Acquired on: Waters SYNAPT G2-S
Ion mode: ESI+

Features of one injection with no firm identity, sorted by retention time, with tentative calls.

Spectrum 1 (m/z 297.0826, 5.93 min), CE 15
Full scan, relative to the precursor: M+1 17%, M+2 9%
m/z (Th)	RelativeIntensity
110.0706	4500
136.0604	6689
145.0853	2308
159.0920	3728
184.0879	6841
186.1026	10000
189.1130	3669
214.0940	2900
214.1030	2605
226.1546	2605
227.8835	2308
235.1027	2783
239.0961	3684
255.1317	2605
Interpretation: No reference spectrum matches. Formula: undetermined. By mass alone: 110.0706 C5H8N3+. Possible markers: 110.0706 (histidine immonium).

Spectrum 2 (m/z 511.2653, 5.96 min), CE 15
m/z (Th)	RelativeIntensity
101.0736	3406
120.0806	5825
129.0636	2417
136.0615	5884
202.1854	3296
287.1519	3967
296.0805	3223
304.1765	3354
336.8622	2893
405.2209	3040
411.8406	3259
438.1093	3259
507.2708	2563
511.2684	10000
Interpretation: Likely multiply charged ion. This ion alone may not settle the call. (p = 0.90) The spectrum may be mixed.

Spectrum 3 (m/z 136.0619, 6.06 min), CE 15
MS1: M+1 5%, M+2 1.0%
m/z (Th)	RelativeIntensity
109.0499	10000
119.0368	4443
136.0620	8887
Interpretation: Composition C5H6N5+; not identified further. This scan alone may not settle the call.

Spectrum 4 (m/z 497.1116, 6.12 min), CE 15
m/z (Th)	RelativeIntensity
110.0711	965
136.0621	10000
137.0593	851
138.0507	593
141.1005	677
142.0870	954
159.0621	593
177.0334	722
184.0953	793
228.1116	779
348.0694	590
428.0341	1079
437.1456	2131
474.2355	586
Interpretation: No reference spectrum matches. Formula: undetermined. By mass alone: 142.0870 C7H12NO2+, 110.0711 C5H8N3+. The spectrum may be mixed.

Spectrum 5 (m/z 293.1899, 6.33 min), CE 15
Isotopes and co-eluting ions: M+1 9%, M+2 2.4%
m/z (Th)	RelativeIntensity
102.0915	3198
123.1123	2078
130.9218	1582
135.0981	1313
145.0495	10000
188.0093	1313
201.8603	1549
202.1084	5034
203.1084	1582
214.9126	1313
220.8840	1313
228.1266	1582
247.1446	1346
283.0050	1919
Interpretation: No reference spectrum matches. Formula: undetermined. By mass alone: 102.0915 C5H12NO+.

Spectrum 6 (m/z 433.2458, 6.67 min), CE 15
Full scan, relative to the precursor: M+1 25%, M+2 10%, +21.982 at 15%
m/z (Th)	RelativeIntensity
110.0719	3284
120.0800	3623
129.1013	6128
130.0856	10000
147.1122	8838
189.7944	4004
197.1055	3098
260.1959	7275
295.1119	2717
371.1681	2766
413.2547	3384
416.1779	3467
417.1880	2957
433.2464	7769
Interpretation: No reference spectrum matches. Formula: undetermined. By mass alone: 147.1122 C6H15N2O2+, 120.0800 C8H10N+. Possible markers: 120.0800 (phenylalanine immonium).

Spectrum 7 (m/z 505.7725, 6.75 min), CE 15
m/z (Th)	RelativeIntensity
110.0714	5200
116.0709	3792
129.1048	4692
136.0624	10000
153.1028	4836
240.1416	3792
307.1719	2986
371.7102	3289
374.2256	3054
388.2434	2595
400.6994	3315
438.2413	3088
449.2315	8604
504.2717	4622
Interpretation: Likely multiply charged ion. This ion alone may not settle the call. (p = 0.90) The spectrum may be mixed.

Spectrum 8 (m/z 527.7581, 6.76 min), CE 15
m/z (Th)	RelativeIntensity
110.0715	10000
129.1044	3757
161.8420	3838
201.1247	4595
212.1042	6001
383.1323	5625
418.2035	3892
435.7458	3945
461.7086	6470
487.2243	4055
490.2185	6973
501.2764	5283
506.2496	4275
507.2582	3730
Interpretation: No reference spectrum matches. Formula: undetermined. The spectrum may be mixed.

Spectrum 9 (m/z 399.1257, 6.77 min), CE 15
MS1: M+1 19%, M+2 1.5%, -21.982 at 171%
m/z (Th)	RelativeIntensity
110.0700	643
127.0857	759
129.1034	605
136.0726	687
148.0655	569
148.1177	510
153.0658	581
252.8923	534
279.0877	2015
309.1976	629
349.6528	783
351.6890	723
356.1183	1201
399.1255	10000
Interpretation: Composition C17H20N4NaO6+; not identified further. This ion alone may not settle the call.

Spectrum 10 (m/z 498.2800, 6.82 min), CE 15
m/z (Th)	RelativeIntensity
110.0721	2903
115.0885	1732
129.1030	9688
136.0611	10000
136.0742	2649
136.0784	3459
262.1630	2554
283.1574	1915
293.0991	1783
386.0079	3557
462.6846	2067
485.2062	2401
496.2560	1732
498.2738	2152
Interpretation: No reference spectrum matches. Formula: undetermined. By mass alone: 129.1030 C6H13N2O+. The spectrum may be mixed.

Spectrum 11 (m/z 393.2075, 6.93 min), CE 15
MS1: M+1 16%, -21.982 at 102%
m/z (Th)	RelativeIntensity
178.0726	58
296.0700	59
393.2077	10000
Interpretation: Best ion formula, uncertain: C16H34NaO9+. This ion alone may not settle the call.

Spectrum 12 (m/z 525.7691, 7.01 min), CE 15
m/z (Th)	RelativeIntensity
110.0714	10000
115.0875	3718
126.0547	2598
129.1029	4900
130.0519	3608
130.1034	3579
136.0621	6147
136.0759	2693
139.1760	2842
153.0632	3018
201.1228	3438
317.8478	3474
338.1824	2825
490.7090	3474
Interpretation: Likely multiply charged ion. This ion alone may not settle the call. (p = 0.90) The spectrum may be mixed.

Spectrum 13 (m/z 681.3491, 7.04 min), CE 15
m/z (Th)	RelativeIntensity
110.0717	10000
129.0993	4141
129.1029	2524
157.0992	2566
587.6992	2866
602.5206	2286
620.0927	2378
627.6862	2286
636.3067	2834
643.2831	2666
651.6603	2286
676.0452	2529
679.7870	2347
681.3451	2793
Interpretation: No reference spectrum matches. Formula: undetermined. By mass alone: 129.1029 C6H13N2O+. The spectrum may be mixed.

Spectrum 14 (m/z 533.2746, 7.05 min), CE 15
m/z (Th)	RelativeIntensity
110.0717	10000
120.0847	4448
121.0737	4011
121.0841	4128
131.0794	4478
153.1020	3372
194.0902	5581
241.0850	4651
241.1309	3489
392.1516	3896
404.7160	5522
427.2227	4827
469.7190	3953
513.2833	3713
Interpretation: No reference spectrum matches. Formula: undetermined. The spectrum may be mixed.

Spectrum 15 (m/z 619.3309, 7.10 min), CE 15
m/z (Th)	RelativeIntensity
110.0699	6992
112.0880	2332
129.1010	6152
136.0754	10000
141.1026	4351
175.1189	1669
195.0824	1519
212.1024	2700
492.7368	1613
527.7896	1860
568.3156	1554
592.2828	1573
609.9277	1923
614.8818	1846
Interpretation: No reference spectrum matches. Formula: undetermined. By mass alone: 141.1026 C7H13N2O+. The spectrum may be mixed.

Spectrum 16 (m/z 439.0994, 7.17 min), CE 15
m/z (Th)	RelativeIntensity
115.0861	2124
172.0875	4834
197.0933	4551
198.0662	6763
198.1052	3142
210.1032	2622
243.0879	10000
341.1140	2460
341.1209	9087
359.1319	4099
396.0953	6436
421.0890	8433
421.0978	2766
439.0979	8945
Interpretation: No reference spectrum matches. Candidate ion formulas, none certain: C15H23N2O11S+ (score 0.16, explains 88%). Neutral losses: HNCO to 396.0953. By mass alone: 115.0861 C5H11N2O+. The spectrum may be mixed.

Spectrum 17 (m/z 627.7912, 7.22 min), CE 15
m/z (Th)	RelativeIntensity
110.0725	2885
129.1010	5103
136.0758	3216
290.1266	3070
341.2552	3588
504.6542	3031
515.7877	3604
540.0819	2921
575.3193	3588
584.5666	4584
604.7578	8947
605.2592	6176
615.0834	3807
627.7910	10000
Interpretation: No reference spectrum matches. Formula: undetermined. By mass alone: 136.0758 C8H10NO+. Possible markers: 136.0758 (tyrosine immonium). The spectrum may be mixed.

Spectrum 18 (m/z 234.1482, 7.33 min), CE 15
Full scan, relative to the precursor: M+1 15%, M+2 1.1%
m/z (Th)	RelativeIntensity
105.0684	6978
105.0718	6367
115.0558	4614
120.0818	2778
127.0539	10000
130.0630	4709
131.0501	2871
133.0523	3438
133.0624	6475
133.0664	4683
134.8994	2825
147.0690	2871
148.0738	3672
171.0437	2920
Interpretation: Composition C14H20NO2+; not identified further. This scan alone may not settle the call. Some main peaks are unassigned, so the spectrum may be mixed.

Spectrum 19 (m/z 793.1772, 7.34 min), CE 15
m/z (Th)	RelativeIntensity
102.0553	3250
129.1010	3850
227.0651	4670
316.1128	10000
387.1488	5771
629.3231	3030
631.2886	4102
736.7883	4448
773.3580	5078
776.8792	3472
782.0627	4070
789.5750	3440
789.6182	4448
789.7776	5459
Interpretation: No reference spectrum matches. Formula: undetermined. By mass alone: 102.0553 C4H8NO2+. The spectrum may be mixed.

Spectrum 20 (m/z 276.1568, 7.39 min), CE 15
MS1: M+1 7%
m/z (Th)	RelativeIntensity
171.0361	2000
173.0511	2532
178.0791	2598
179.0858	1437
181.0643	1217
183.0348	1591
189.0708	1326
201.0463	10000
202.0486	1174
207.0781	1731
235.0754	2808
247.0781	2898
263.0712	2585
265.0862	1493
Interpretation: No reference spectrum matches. Formula: undetermined.

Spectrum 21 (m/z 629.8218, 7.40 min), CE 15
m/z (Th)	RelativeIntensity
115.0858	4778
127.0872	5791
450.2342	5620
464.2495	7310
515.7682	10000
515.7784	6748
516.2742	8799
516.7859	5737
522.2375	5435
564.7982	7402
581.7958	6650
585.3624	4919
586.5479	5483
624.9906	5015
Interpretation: Likely multiply charged ion. This ion alone may not settle the call. (p = 0.90) The spectrum may be mixed.

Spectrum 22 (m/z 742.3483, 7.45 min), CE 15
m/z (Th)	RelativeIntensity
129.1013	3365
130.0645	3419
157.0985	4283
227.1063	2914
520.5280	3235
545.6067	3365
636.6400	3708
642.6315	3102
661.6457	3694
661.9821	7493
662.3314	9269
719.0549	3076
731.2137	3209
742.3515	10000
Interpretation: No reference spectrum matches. Formula: undetermined. By mass alone: 130.0645 C9H8N+. Possible markers: 130.0645 (indole methylene). The spectrum may be mixed.

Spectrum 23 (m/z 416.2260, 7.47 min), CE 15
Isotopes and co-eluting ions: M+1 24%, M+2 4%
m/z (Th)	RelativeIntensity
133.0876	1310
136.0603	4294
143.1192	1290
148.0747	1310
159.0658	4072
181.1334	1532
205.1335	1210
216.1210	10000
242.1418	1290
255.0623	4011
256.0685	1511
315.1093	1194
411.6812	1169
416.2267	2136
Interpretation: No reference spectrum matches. Formula: undetermined.

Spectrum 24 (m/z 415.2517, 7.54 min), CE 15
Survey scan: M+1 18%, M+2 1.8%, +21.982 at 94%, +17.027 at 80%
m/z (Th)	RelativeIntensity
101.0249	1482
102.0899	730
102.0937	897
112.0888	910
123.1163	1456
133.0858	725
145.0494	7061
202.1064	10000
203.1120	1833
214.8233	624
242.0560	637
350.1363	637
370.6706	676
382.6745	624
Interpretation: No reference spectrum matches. Formula: undetermined. By mass alone: 123.1163 C9H15+.

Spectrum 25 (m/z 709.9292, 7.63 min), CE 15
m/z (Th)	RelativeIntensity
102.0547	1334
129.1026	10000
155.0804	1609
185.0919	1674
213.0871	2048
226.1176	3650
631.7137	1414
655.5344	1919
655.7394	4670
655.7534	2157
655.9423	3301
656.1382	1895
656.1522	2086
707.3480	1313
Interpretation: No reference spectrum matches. Formula: undetermined. By mass alone: 129.1026 C6H13N2O+, 102.0547 C4H8NO2+. The spectrum may be mixed.

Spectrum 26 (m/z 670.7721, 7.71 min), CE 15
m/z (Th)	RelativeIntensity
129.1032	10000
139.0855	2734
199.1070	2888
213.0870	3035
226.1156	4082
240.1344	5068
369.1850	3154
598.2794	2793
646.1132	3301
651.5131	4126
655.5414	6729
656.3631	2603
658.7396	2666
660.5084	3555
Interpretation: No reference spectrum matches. Formula: undetermined. By mass alone: 129.1032 C6H13N2O+. The spectrum may be mixed.

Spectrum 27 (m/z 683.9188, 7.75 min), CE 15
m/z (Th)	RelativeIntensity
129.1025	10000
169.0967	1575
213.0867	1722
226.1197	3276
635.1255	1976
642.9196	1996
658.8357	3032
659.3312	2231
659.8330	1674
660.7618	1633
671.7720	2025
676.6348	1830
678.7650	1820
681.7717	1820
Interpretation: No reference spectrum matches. Formula: undetermined. By mass alone: 129.1025 C6H13N2O+. The spectrum may be mixed.

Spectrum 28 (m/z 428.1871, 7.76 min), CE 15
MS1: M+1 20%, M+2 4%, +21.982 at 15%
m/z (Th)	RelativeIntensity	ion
110.0716	406
120.0813	393
129.1026	270
136.0615	1221
162.0373	351
203.0516	510	C6H12NaO6+
248.1248	10000	C12H19NNaO3+
249.1180	246
249.1255	438
249.1310	1168
250.1424	728
256.0978	287
360.1646	363
428.1844	1954	C18H31NNaO9+ precursor
Interpretation: Ion C18H31NNaO9+, likely [M+Na]+ of C18H31NO9; structure open. (p = 0.83)

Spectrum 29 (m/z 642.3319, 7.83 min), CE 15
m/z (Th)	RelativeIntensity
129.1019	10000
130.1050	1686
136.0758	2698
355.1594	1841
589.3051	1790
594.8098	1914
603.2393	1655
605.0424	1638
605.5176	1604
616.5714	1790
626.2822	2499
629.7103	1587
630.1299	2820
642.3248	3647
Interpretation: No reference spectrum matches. Formula: undetermined. By mass alone: 136.0758 C8H10NO+. Possible markers: 136.0758 (tyrosine immonium). The spectrum may be mixed.
